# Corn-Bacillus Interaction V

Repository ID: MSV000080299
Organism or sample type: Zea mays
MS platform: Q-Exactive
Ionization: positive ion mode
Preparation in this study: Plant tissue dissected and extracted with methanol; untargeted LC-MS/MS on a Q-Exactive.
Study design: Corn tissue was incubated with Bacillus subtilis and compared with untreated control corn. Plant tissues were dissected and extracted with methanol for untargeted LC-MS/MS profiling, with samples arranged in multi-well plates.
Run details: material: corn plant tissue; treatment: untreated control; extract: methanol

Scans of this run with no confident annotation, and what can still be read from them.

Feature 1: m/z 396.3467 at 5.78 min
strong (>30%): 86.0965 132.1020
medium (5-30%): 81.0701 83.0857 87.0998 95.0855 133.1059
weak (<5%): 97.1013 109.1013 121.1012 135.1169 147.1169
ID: Likely formula C24H45NO3 ([M+H]+, ion C24H46NO3+). Class: Carboxylic acids and derivatives. (p = 0.95).
Annotated peaks: 81.0701 C6H9+; 83.0857 C6H11+; 86.0965 C5H12N+; 95.0855 C7H11+; 109.1013 C8H13+; 132.1020 C6H14NO2+; 147.1169 C11H15+

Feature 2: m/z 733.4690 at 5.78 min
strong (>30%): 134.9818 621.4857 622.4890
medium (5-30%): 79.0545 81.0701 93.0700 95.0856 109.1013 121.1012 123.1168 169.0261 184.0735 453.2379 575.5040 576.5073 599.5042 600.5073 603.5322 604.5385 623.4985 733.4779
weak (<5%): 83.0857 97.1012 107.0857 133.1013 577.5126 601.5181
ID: Small ions: 123.1168 C9H15+, 121.1012 C9H13+, 109.1013 C8H13+, 95.0856 C7H11+, 93.0700 C7H9+, 81.0701 C6H9+, 79.0545 C6H7+. No formula scored well. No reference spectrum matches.

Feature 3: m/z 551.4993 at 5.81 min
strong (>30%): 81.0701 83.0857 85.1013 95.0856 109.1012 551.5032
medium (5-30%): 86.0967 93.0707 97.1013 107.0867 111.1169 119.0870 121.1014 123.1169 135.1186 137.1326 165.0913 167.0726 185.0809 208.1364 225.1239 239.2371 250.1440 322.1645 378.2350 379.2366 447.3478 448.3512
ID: Small ions: 137.1326 C10H17+, 123.1169 C9H15+, 121.1014 C9H13+, 111.1169 C8H15+, 109.1012 C8H13+, 97.1013 C7H13+, 95.0856 C7H11+, 93.0707 C7H9+, 86.0967 C5H12N+, 85.1013 C6H13+, 83.0857 C6H11+, 81.0701 C6H9+. No formula scored well. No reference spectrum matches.

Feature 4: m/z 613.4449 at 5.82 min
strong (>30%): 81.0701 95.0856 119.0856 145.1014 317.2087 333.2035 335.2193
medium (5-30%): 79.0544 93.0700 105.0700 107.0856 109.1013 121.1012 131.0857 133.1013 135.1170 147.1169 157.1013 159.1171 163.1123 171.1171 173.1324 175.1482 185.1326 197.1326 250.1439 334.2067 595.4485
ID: Tentative composition C36H62NaO6+. (p = 0.53).
Annotated peaks: 79.0544 C6H7+; 81.0701 C6H9+; 93.0700 C7H9+; 95.0856 C7H11+; 105.0700 C8H9+; 107.0856 C8H11+; 109.1013 C8H13+; 119.0856 C9H11+; 121.1012 C9H13+; 131.0857 C10H11+; 133.1013 C10H13+; 135.1170 C10H15+; 145.1014 C11H13+; 147.1169 C11H15+; 157.1013 C12H13+; 159.1171 C12H15+; 163.1123 C11H15O+; 171.1171 C13H15+; 173.1324 C13H17+; 175.1482 C13H19+; 185.1326 C14H17+; 197.1326 C15H17+; 317.2087 C18H30NaO3+; 333.2035 C18H30NaO4+; 335.2193 C18H32NaO4+
Candidates for C36H62O6 [M+Na]+, with the chance of each: CCCCC=CCCC=CCCCCCCCC(=O)OOOOC(=O)CCCCCCCC=CCCC=CCCCC, p=16%; other, p=84%

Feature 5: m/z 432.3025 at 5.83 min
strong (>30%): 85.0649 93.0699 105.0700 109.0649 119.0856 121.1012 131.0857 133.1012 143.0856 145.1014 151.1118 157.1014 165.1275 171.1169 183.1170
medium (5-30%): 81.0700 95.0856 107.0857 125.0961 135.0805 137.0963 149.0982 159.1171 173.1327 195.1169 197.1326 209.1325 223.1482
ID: Small ions: 173.1327 C13H17+, 171.1169 C13H15+, 159.1171 C12H15+, 157.1014 C12H13+, 145.1014 C11H13+, 143.0856 C11H11+, 133.1012 C10H13+, 131.0857 C10H11+, 121.1012 C9H13+, 119.0856 C9H11+, 107.0857 C8H11+, 105.0700 C8H9+, 95.0856 C7H11+, 93.0699 C7H9+, 81.0700 C6H9+. Tentative formulas, best first: C26H43NO2P+ 0.09. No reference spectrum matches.

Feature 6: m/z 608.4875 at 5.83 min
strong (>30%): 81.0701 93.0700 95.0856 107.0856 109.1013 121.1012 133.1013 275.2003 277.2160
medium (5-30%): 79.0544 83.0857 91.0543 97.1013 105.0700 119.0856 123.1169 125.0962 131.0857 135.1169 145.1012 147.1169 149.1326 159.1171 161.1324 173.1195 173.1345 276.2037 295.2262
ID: Tentative composition C36H66NO6+. (p = 0.56).
Annotated peaks: 79.0544 C6H7+; 81.0701 C6H9+; 83.0857 C6H11+; 91.0543 C7H7+; 93.0700 C7H9+; 95.0856 C7H11+; 97.1013 C7H13+; 105.0700 C8H9+; 107.0856 C8H11+; 109.1013 C8H13+; 119.0856 C9H11+; 121.1012 C9H13+; 123.1169 C9H15+; 125.0962 C8H13O+; 131.0857 C10H11+; 133.1013 C10H13+; 135.1169 C10H15+; 145.1012 C11H13+; 147.1169 C11H15+; 149.1326 C11H17+; 159.1171 C12H15+; 161.1324 C12H17+; 173.1195 C12H15N+•; 275.2003 C18H27O2+; 277.2160 C18H29O2+; 295.2262 C18H31O3+

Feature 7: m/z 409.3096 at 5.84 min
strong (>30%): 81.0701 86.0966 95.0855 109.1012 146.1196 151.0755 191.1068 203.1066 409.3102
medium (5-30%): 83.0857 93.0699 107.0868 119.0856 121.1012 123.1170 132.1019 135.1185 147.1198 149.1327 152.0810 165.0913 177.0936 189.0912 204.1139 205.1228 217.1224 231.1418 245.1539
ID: Small ions: 149.1327 C11H17+, 123.1170 C9H15+, 121.1012 C9H13+, 119.0856 C9H11+, 109.1012 C8H13+, 95.0855 C7H11+, 93.0699 C7H9+, 86.0966 C5H12N+, 83.0857 C6H11+, 81.0701 C6H9+. Commonly read as 86.0966 (leucine or isoleucine immonium), though other structures fit. No formula scored well. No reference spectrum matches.

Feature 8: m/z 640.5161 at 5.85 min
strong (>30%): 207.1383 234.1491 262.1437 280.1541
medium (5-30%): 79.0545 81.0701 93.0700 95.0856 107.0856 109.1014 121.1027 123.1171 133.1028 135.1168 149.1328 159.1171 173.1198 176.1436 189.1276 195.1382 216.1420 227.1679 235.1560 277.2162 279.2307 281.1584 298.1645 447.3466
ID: Tentative composition C37H70NO7+. Another ion of the same compound would help confirm this. (p = 0.60).
Annotated peaks: 79.0545 C6H7+; 81.0701 C6H9+; 93.0700 C7H9+; 95.0856 C7H11+; 107.0856 C8H11+; 109.1014 C8H13+; 123.1171 C9H15+; 135.1168 C10H15+; 149.1328 C11H17+; 159.1171 C12H15+; 176.1436 C12H18N+; 189.1276 C13H17O+; 195.1382 C12H19O2+; 207.1383 C13H19O2+; 234.1491 C14H20NO2+; 262.1437 C15H20NO3+; 277.2162 C18H29O2+; 279.2307 C18H31O2+; 280.1541 C15H22NO4+; 298.1645 C15H24NO5+

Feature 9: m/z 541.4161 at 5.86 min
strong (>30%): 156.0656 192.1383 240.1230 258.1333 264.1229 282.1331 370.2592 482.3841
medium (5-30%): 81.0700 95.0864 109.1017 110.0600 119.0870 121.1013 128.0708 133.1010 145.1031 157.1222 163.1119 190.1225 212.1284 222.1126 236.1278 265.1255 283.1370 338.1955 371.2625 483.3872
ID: Small ions: 133.1010 C10H13+, 121.1013 C9H13+, 109.1017 C8H13+, 95.0864 C7H11+, 81.0700 C6H9+. No formula scored well. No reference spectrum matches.

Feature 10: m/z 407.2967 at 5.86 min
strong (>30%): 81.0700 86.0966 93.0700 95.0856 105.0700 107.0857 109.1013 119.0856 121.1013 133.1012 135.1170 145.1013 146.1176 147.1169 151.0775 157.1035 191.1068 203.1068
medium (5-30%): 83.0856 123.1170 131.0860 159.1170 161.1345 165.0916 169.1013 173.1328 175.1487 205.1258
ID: Small ions: 173.1328 C13H17+, 169.1013 C13H13+, 159.1170 C12H15+, 147.1169 C11H15+, 145.1013 C11H13+, 135.1170 C10H15+, 133.1012 C10H13+, 131.0860 C10H11+, 123.1170 C9H15+, 121.1013 C9H13+, 119.0856 C9H11+, 109.1013 C8H13+, 107.0857 C8H11+, 105.0700 C8H9+, 95.0856 C7H11+, 93.0700 C7H9+, 86.0966 C5H12N+, 83.0856 C6H11+, 81.0700 C6H9+. Commonly read as 86.0966 (leucine or isoleucine immonium), though other structures fit. No formula scored well. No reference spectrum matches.

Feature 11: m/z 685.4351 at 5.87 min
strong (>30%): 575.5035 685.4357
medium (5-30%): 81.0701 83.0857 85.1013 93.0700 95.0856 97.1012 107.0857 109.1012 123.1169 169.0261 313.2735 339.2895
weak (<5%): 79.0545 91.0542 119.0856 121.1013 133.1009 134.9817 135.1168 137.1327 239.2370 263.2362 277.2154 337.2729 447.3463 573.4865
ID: Composition C42H63NaO4P+; not identified further. Another ion of the same compound would help confirm this.

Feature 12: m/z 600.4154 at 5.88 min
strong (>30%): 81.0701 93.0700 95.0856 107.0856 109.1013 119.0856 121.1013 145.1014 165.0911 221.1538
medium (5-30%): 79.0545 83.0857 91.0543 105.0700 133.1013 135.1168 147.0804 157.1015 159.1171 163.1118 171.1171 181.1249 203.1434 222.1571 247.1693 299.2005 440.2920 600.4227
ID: Tentative composition C40H55O4+. What was isolated is the M+1 isotope of that ion. (p = 0.75)

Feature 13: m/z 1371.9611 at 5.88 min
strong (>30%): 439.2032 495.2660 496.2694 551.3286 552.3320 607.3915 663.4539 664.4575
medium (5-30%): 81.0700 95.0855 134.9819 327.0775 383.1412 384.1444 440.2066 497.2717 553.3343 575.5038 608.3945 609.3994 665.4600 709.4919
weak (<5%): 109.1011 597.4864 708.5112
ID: Small ions: 95.0855 C7H11+, 81.0700 C6H9+. No formula scored well. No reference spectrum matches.

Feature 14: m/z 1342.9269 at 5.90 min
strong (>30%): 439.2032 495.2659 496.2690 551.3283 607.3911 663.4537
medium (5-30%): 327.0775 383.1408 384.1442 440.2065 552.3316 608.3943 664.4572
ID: Tentative composition C84H130NO8P2+. Another ion of the same compound would help confirm this.

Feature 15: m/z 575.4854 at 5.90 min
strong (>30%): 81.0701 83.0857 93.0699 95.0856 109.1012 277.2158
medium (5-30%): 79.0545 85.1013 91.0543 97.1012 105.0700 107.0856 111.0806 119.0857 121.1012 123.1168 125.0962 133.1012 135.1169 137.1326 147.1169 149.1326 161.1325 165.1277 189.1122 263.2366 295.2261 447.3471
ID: Small ions: 161.1325 C12H17+, 149.1326 C11H17+, 147.1169 C11H15+, 137.1326 C10H17+, 135.1169 C10H15+, 133.1012 C10H13+, 123.1168 C9H15+, 121.1012 C9H13+, 119.0857 C9H11+, 109.1012 C8H13+, 107.0856 C8H11+, 105.0700 C8H9+, 97.1012 C7H13+, 95.0856 C7H11+, 93.0699 C7H9+, 91.0543 C7H7+, 85.1013 C6H13+, 83.0857 C6H11+, 81.0701 C6H9+, 79.0545 C6H7+. Commonly read as 91.0543 (benzyl or tropylium), though other structures fit. Tentative formulas, best first: C33H67O7+ 0.40; C40H63O2+ 0.11. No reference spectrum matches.

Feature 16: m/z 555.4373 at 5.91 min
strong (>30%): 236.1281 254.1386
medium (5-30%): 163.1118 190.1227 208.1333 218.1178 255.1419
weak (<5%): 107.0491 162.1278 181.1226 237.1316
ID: Tentative composition C31H59N2O6+. (p = 0.57).
Annotated peaks: 107.0491 C7H7O+; 162.1278 C11H16N+; 163.1118 C11H15O+; 190.1227 C12H16NO+; 208.1333 C12H18NO2+; 218.1178 C13H16NO2+; 236.1281 C13H18NO3+; 254.1386 C13H20NO4+

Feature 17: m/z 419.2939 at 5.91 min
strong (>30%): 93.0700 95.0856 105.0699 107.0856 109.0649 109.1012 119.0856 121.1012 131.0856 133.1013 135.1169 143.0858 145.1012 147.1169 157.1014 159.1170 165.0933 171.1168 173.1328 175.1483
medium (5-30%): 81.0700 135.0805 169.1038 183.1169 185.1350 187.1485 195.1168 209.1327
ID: Tentative formulas, best first: C29H39O2+ 0.70. If C29H39O2+: main product ions: 209.1327 C16H17+, 195.1168 C15H15+, 187.1485 C14H19+, 183.1169 C14H15+, 175.1483 C13H19+, 173.1328 C13H17+, 171.1168 C13H15+, 159.1170 C12H15+, 157.1014 C12H13+, 147.1169 C11H15+, 145.1012 C11H13+, 143.0858 C11H11+, 135.1169 C10H15+, 135.0805 C9H11O+, 133.1013 C10H13+, 131.0856 C10H11+, 121.1012 C9H13+, 119.0856 C9H11+, 109.1012 C8H13+, 109.0649 C7H9O+, 107.0856 C8H11+, 105.0699 C8H9+, 95.0856 C7H11+, 93.0700 C7H9+, 81.0700 C6H9+. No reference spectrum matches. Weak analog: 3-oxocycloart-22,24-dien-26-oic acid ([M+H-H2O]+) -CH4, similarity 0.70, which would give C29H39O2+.

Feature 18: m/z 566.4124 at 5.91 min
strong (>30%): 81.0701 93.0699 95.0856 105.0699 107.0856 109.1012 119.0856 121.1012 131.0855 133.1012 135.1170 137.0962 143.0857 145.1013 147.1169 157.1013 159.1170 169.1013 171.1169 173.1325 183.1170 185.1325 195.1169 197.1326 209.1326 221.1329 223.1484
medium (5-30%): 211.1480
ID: Small ions: 173.1325 C13H17+, 171.1169 C13H15+, 169.1013 C13H13+, 159.1170 C12H15+, 157.1013 C12H13+, 147.1169 C11H15+, 145.1013 C11H13+, 143.0857 C11H11+, 135.1170 C10H15+, 133.1012 C10H13+, 131.0855 C10H11+, 121.1012 C9H13+, 119.0856 C9H11+, 109.1012 C8H13+, 107.0856 C8H11+, 105.0699 C8H9+, 95.0856 C7H11+, 93.0699 C7H9+, 81.0701 C6H9+. No formula scored well. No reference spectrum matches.

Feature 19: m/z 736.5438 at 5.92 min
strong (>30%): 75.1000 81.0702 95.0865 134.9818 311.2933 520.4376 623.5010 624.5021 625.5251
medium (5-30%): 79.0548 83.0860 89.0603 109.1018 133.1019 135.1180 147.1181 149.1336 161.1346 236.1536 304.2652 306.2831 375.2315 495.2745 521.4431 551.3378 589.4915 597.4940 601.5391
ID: Small ions: 133.1019 C10H13+, 109.1018 C8H13+, 95.0865 C7H11+, 89.0603 C4H9O2+, 83.0860 C6H11+, 81.0702 C6H9+, 79.0548 C6H7+. No formula scored well. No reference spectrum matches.
